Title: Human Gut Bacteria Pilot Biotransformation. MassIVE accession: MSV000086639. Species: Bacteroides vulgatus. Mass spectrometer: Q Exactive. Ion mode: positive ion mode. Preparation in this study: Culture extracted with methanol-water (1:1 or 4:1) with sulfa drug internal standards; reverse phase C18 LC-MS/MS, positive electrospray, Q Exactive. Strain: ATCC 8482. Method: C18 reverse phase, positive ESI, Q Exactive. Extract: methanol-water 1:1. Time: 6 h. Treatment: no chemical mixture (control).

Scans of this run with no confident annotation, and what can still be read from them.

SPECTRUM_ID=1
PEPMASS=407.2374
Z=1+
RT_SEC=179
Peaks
[323.1970,100] (C17H27N2O4+ (CH8O4 lost))
[86.0972,42] (C5H12N+)
[164.1073,32] (C10H14NO+)
[129.1026,29] (C6H13N2O+)
[70.0660,28] (C4H8N+)
[210.1129,21] (C11H16NO3+)
[371.2184,20] (C18H31N2O6+ (2 H2O lost))
[308.1580,19]
[84.0815,17] (C5H10N+)
[230.1394,14] (C11H20NO4+)
[353.2075,14] (C18H29N2O5+ (3 H2O lost))
[245.1865,10] (C12H25N2O3+)
[271.2018,9] (C14H27N2O3+)
[212.1284,9] (C11H18NO3+)
[196.1338,8] (C11H18NO2+)
[120.0812,8] (C8H10N+)
[72.0816,6] (C4H10N+)
[81.0341,6] (C5H5O+)
//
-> Ion formula probably C18H35N2O8+. This scan alone may not settle the call. Confidence 0.65.

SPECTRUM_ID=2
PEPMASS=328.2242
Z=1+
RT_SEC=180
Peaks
[70.0659,100] (C4H8N+)
[215.1394,58] (C10H19N2O3+)
[229.1550,41] (C11H21N2O3+ (C5H9NO lost))
[116.0711,27] (C5H10NO2+)
[169.1338,26] (C9H17N2O+)
[86.0971,25] (C5H12N+)
[72.0816,20] (C4H10N+)
[328.2236,16] (precursor)
[185.1653,14] (C10H21N2O+)
[197.1287,12] (C10H17N2O2+)
[183.1495,12] (C10H19N2O+)
[211.1445,9] (C11H19N2O2+)
[213.1602,5] (C11H21N2O2+)
[89.0604,4]
[283.1753,3]
[133.0862,2]
[98.0606,2]
[231.1711,2]
//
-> Tentatively Ile-Pro-Val, CCC(C)C(N)C(=O)N1CCCC1C(=O)NC(C(=O)O)C(C)C or a related isomer (C16H29N3O4, [M+H]+). Confidence 0.52.
Candidates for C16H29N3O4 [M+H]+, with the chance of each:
Diprotin B, CC(C)CC(NC(=O)C1CCCN1C(=O)C(N)C(C)C)C(=O)O 0.18
CCC(C)C(NC(=O)C1CCCN1C(=O)C(N)C(C)C)C(=O)O 0.12
Ile-Pro-Val, CCC(C)C(N)C(=O)N1CCCC1C(=O)NC(C(=O)O)C(C)C 0.11
Leu-Pro-Val, CC(C)CC(N)C(=O)N1CCCC1C(=O)NC(C(=O)O)C(C)C 0.04
something else 0.55

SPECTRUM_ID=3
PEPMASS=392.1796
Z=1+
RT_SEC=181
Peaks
[70.0659,100] (C4H8N+)
[245.1127,75]
[120.0812,27] (C8H10N+)
[116.0711,18] (C5H10NO2+)
[136.0760,16] (C8H10NO+)
[217.1339,14] (C13H17N2O+)
[249.1601,11] (C14H21N2O2+)
[86.0971,11] (C5H12N+)
[392.1820,10] (precursor)
[148.0606,5] (C5H10NO4+)
[277.1551,2]
[183.1494,2]
//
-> Likely formula C19H25N3O6 ([M+H]+, ion C19H26N3O6+). Confidence 0.78.
Candidates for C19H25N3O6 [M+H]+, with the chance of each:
Pro-Phe-Glu, O=C(O)CCC(NC(=O)C(Cc1ccccc1)NC(=O)C1CCCN1)C(=O)O 0.09
Pro-Glu-Phe, O=C(O)CCC(NC(=O)C1CCCN1)C(=O)NC(Cc1ccccc1)C(=O)O 0.09
COC(=O)C(CC(=O)O)NC(=O)C1CCCN1C(=O)C(N)Cc1ccccc1 (in silico) 0.03
something else 0.79

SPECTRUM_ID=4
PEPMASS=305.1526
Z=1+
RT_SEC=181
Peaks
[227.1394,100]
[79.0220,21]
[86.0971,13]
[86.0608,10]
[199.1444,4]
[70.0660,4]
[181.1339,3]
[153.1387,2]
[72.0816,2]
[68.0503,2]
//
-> Candidate ion formulas, none certain: C13H25N2O4S+ (score 0.19, explains 92%). Low-mass fragments fit 86.0971 C5H12N+, 86.0608 C4H8NO+.

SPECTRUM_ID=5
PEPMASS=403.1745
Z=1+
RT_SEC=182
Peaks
[272.1358,100] (C10H18N5O4+)
[70.0660,33] (C4H8N+)
[403.1764,28] (precursor)
[86.0972,28] (C5H12N+)
[375.1814,23] (C14H27N6O4S+ (CO lost))
[213.0874,19] (C9H13N2O4+)
[255.1093,10] (C10H15N4O4+)
[183.1248,9] (C8H15N4O+)
[112.0874,9] (C5H10N3+)
[129.1027,8] (C6H13N2O+)
[72.0816,8] (C4H10N+)
[200.1512,7] (C8H18N5O+)
[60.0565,6]
[157.1089,5] (C6H13N4O+)
[195.0772,5] (C9H11N2O3+)
[132.1024,4] (C6H14NO2+)
[227.1148,3]
[141.1028,3]
//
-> Ion formula probably C15H27N6O5S+. Confidence 0.64.
Candidates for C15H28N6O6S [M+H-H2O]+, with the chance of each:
Arg-Asp-Met, CSCCC(NC(=O)C(CC(=O)O)NC(=O)C(N)CCCN=C(N)N)C(=O)O 0.47
something else 0.53

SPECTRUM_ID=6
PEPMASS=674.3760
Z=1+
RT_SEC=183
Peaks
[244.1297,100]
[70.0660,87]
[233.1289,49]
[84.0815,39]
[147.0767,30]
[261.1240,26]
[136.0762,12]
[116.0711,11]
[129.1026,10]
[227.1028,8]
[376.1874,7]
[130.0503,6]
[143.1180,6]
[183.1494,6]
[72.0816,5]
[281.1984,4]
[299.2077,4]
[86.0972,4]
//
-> Low-mass fragments fit 147.0767 C5H11N2O3+, 143.1180 C7H15N2O+, 136.0762 C8H10NO+, 130.0503 C5H8NO3+, 129.1026 C6H13N2O+, 116.0711 C5H10NO2+, 84.0815 C5H10N+, 70.0660 C4H8N+.

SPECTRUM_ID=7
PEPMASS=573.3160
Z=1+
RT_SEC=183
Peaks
[70.0660,100] (C4H8N+)
[169.1088,51] (C7H13N4O+)
[112.0875,31] (C5H10N3+)
[155.0819,28] (C7H11N2O2+)
[573.3149,23] (precursor)
[127.0870,20] (C6H11N2O+)
[197.1038,20] (C8H13N4O2+)
[86.0608,19] (C4H8NO+)
[157.1089,17] (C6H13N4O+)
[217.1341,15] (C13H17N2O+)
[86.0973,13] (C5H12N+)
[171.0767,12] (C7H11N2O3+)
[417.1984,11]
[72.0816,11] (C4H10N+)
[143.0821,10] (C6H11N2O2+)
[129.1024,10] (C6H13N2O+)
[116.0709,9] (C5H10NO2+)
[120.0811,9] (C8H10N+)
//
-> Tentatively NC(N)=NCCCC(N)C(=O)NCC(=O)N1CCCC1C(=O)NC(Cc1ccccc1)C(=O)N1CCCC1C(=O)O or a related isomer (C27H40N8O6, [M+H]+). Confidence 0.52.
Candidates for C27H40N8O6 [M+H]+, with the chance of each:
NC(N)=NCCCC(N)C(=O)NCC(=O)N1CCCC1C(=O)NC(Cc1ccccc1)C(=O)N1CCCC1C(=O)O 0.42
something else 0.58

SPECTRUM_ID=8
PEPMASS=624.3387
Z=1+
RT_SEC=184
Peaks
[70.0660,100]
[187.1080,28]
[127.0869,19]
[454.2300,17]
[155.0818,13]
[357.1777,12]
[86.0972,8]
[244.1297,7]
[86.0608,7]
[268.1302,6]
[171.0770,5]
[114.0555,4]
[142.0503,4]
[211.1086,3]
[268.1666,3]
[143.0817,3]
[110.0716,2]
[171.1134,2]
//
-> Low-mass fragments fit 155.0818 C7H11N2O2+, 127.0869 C6H11N2O+, 86.0972 C5H12N+, 86.0608 C4H8NO+, 70.0660 C4H8N+.
